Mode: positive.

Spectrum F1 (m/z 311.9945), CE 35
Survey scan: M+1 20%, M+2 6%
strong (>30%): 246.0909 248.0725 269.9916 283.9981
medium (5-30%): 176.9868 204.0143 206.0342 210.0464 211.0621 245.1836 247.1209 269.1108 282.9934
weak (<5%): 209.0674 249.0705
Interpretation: Likely inorganic or metal-containing ion. A better scan would help confirm this. Eluted at 56.7 min.

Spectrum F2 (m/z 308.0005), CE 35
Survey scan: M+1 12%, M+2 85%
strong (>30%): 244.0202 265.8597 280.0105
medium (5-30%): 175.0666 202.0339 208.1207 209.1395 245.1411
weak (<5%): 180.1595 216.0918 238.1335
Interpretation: Likely inorganic or metal-containing ion. A better scan would help confirm this. Eluted at 56.7 min.

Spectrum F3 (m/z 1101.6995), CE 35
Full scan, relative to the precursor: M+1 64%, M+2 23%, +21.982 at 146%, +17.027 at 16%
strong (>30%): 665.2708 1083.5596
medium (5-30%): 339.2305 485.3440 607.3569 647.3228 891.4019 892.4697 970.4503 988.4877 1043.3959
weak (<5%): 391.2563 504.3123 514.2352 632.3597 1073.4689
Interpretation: [M+H]+ of C60H92N8O11; a weak lead is Aureobasidin A, CCC(C)C1NC(=O)C2CCCN2C(=O)C(Cc2ccccc2)N(C)C(=O)C(Cc2ccccc2)NC(=O)C(C(C)C)N(C)C(=O)C(C(C)CC)OC(=O)C(C(C)(C)O)N(C)C(=O)C(CC(C)C)NC(=O)C(C(C)C)N(C)C1=O or something close to it. Eluted at 56.7 min.
Possible structures for C60H92N8O11 [M+H]+ (probability): Aureobasidin A, CCC(C)C1NC(=O)C2CCCN2C(=O)C(Cc2ccccc2)N(C)C(=O)C(Cc2ccccc2)NC(=O)C(C(C)C)N(C)C(=O)C(C(C)CC)OC(=O)C(C(C)(C)O)N(C)C(=O)C(CC(C)C)NC(=O)C(C(C)C)N(C)C1=O 56%; none of these 44%

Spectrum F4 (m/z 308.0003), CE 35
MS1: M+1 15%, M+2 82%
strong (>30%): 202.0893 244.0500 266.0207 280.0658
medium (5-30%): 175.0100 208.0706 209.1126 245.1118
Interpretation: Likely inorganic or metal-containing ion. A better scan would help confirm this. Eluted at 56.7 min.

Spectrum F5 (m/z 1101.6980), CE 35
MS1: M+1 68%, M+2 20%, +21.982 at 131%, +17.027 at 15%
strong (>30%): 665.2577 [C32H37N6O10+]
medium (5-30%): 339.2872 485.2735 486.3141 607.2432 647.2079 [C31H31N6O10+] 891.4554 [C45H63N8O11+] 1043.4448 1083.5588
weak (<5%): 391.1480 504.2856 745.2485 892.4377 970.4491 988.4265
Interpretation: [M+H]+ of C60H92N8O11; a weak lead is Aureobasidin A, CCC(C)C1NC(=O)C2CCCN2C(=O)C(Cc2ccccc2)N(C)C(=O)C(Cc2ccccc2)NC(=O)C(C(C)C)N(C)C(=O)C(C(C)CC)OC(=O)C(C(C)(C)O)N(C)C(=O)C(CC(C)C)NC(=O)C(C(C)C)N(C)C1=O or something close to it. A better scan would help confirm this. Eluted at 56.7 min.
Possible structures for C60H92N8O11 [M+H]+ (probability): Aureobasidin A, CCC(C)C1NC(=O)C2CCCN2C(=O)C(Cc2ccccc2)N(C)C(=O)C(Cc2ccccc2)NC(=O)C(C(C)C)N(C)C(=O)C(C(C)CC)OC(=O)C(C(C)(C)O)N(C)C(=O)C(CC(C)C)NC(=O)C(C(C)C)N(C)C1=O 52%; CCC(C)C1OC(=O)C(C(C)(C)O)N(C)C(=O)C(CC(C)C)NC(=O)C(C(C)C)N(C)C(=O)C(CC(C)C)NC(=O)C2CCCN2C(=O)C(Cc2ccccc2)N(C)C(=O)C(Cc2ccccc2)NC(=O)C(C(C)C)N(C)C1=O 9%; CCC(C)C1N=C(O)C2CCCN2C(=O)C(C(O)c2ccccc2)N(C)C(=O)C(Cc2ccccc2)N=C(O)C(C(C)C)N(C)C(=O)C(C(C)CC)OC(=O)C(C(C)C)N(C)C(=O)C(CC(C)C)N=C(O)C(C(C)C)N(C)C1=O 4%; CCC(C)C1NC(=O)C2CCCN2C(=O)C(Cc2ccccc2)N(C)C(=O)C(Cc2ccccc2)NC(=O)C(C(C)C)N(C)C(=O)C(C(C)CC)OC(=O)C(C(O)CC)N(C)C(=O)C(CC(C)C)NC(=O)C(C(C)C)N(C)C1=O 4%; none of these 31%

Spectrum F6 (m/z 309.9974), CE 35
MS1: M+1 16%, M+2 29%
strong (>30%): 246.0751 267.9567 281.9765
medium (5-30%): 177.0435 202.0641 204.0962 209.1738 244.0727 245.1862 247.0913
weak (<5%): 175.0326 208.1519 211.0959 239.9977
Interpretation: Likely inorganic or metal-containing ion. A better scan would help confirm this. Eluted at 56.7 min.

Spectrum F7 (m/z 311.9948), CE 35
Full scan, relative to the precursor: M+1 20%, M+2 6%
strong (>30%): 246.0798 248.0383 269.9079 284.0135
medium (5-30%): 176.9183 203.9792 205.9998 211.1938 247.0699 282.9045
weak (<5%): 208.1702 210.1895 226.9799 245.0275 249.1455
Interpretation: Likely inorganic or metal-containing ion. A better scan would help confirm this. Eluted at 56.7 min.

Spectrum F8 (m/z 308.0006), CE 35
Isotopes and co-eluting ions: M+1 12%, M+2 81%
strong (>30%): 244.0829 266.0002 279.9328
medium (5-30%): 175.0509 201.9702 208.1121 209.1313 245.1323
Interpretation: Likely inorganic or metal-containing ion. A better scan would help confirm this. Eluted at 56.8 min.

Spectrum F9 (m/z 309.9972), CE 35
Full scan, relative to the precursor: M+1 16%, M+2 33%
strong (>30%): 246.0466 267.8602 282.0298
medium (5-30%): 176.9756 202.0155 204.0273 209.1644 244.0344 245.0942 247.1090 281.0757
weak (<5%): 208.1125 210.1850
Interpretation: Likely inorganic or metal-containing ion. A better scan would help confirm this. Eluted at 56.7 min.

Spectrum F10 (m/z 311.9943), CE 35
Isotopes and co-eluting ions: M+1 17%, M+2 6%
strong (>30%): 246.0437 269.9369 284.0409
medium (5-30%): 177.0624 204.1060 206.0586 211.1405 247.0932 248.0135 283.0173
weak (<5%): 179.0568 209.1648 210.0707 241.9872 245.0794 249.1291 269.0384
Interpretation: Likely inorganic or metal-containing ion. A better scan would help confirm this. Eluted at 56.7 min.

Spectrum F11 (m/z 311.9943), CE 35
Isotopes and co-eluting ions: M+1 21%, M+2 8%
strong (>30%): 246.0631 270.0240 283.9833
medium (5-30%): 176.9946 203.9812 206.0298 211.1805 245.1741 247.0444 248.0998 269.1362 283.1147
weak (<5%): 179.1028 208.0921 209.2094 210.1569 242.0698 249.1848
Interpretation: Likely inorganic or metal-containing ion. A better scan would help confirm this. Eluted at 56.8 min.

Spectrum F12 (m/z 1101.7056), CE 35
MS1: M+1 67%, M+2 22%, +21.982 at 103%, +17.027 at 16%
strong (>30%): 665.2593 [C32H37N6O10+]
medium (5-30%): 339.2740 485.2867 486.2705 504.3058 607.2981 647.3926 891.4619 [C45H63N8O11+] 892.4010 1043.4539 1083.5574
weak (<5%): 598.3892 970.5458
Interpretation: [M+H]+ of C60H92N8O11; a weak lead is Aureobasidin A, CCC(C)C1NC(=O)C2CCCN2C(=O)C(Cc2ccccc2)N(C)C(=O)C(Cc2ccccc2)NC(=O)C(C(C)C)N(C)C(=O)C(C(C)CC)OC(=O)C(C(C)(C)O)N(C)C(=O)C(CC(C)C)NC(=O)C(C(C)C)N(C)C1=O or something close to it. A better scan would help confirm this. Eluted at 56.7 min.
Possible structures for C60H92N8O11 [M+H]+ (probability): Aureobasidin A, CCC(C)C1NC(=O)C2CCCN2C(=O)C(Cc2ccccc2)N(C)C(=O)C(Cc2ccccc2)NC(=O)C(C(C)C)N(C)C(=O)C(C(C)CC)OC(=O)C(C(C)(C)O)N(C)C(=O)C(CC(C)C)NC(=O)C(C(C)C)N(C)C1=O 52%; CCC(C)C1OC(=O)C(C(C)(C)O)N(C)C(=O)C(CC(C)C)NC(=O)C(C(C)C)N(C)C(=O)C(CC(C)C)NC(=O)C2CCCN2C(=O)C(Cc2ccccc2)N(C)C(=O)C(Cc2ccccc2)NC(=O)C(C(C)C)N(C)C1=O 9%; CCC(C)C1N=C(O)C2CCCN2C(=O)C(C(O)c2ccccc2)N(C)C(=O)C(Cc2ccccc2)N=C(O)C(C(C)C)N(C)C(=O)C(C(C)CC)OC(=O)C(C(C)C)N(C)C(=O)C(CC(C)C)N=C(O)C(C(C)C)N(C)C1=O 4%; CCC(C)C1NC(=O)C2CCCN2C(=O)C(Cc2ccccc2)N(C)C(=O)C(Cc2ccccc2)NC(=O)C(C(C)C)N(C)C(=O)C(C(C)CC)OC(=O)C(C(O)CC)N(C)C(=O)C(CC(C)C)NC(=O)C(C(C)C)N(C)C1=O 4%; none of these 31%

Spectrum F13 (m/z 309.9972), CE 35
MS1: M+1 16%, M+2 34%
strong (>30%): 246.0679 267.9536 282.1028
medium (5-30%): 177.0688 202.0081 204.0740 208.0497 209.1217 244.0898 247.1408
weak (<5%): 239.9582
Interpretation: Likely inorganic or metal-containing ion. A better scan would help confirm this. Eluted at 56.8 min.

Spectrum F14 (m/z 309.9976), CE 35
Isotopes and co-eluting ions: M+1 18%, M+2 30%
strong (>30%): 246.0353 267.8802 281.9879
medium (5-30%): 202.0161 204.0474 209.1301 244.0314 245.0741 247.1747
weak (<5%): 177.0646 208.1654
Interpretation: Likely inorganic or metal-containing ion. A better scan would help confirm this. Eluted at 56.7 min.

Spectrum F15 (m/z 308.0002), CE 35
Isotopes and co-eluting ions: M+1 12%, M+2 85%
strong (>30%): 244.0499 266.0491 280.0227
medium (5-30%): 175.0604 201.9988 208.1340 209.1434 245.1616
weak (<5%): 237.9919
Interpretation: Likely inorganic or metal-containing ion. A better scan would help confirm this. Eluted at 56.8 min.

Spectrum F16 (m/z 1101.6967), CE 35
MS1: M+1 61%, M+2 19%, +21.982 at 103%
strong (>30%): 665.2769
medium (5-30%): 485.2728 486.2460 607.3664 647.2247 891.3853 970.4452 1043.3547 1083.6783 [C60H91N8O10+ (H2O lost)]
weak (<5%): 339.2592 598.4260 745.4691 892.4337 988.4690
Interpretation: [M+H]+ of C60H92N8O11; a weak lead is Aureobasidin A, CCC(C)C1NC(=O)C2CCCN2C(=O)C(Cc2ccccc2)N(C)C(=O)C(Cc2ccccc2)NC(=O)C(C(C)C)N(C)C(=O)C(C(C)CC)OC(=O)C(C(C)(C)O)N(C)C(=O)C(CC(C)C)NC(=O)C(C(C)C)N(C)C1=O or something close to it. A better scan would help confirm this. Eluted at 56.8 min.
Possible structures for C60H92N8O11 [M+H]+ (probability): Aureobasidin A, CCC(C)C1NC(=O)C2CCCN2C(=O)C(Cc2ccccc2)N(C)C(=O)C(Cc2ccccc2)NC(=O)C(C(C)C)N(C)C(=O)C(C(C)CC)OC(=O)C(C(C)(C)O)N(C)C(=O)C(CC(C)C)NC(=O)C(C(C)C)N(C)C1=O 52%; CCC(C)C1OC(=O)C(C(C)(C)O)N(C)C(=O)C(CC(C)C)NC(=O)C(C(C)C)N(C)C(=O)C(CC(C)C)NC(=O)C2CCCN2C(=O)C(Cc2ccccc2)N(C)C(=O)C(Cc2ccccc2)NC(=O)C(C(C)C)N(C)C1=O 9%; CCC(C)C1N=C(O)C2CCCN2C(=O)C(C(O)c2ccccc2)N(C)C(=O)C(Cc2ccccc2)N=C(O)C(C(C)C)N(C)C(=O)C(C(C)CC)OC(=O)C(C(C)C)N(C)C(=O)C(CC(C)C)N=C(O)C(C(C)C)N(C)C1=O 4%; CCC(C)C1NC(=O)C2CCCN2C(=O)C(Cc2ccccc2)N(C)C(=O)C(Cc2ccccc2)NC(=O)C(C(C)C)N(C)C(=O)C(C(C)CC)OC(=O)C(C(O)CC)N(C)C(=O)C(CC(C)C)NC(=O)C(C(C)C)N(C)C1=O 4%; none of these 31%

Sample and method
Study organism: Brassica oleracea var. capitata
Acquired on: LTQ-FT (Thermo Fisher Scientific)
Sample: organism: Brassica oleracea var. capitata; tissue: leaf; cultivar: Kanpachi
Dataset: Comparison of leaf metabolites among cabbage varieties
